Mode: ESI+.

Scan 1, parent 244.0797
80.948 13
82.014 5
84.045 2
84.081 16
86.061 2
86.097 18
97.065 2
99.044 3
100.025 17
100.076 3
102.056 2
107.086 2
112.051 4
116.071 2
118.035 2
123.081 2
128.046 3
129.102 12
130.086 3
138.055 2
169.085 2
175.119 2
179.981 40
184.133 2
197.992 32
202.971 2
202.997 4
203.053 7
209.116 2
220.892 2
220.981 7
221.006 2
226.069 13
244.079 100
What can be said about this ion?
Ion formula probably C8H15NNaO6+. Another ion of the same compound would help confirm this. Observed at 0.7 min.

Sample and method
Source given for the study: environmental samples
MS platform: Q Exactive
This injection: extract: PPL solid-phase extraction; method: positive mode; material: seawater dissolved organic matter
Title: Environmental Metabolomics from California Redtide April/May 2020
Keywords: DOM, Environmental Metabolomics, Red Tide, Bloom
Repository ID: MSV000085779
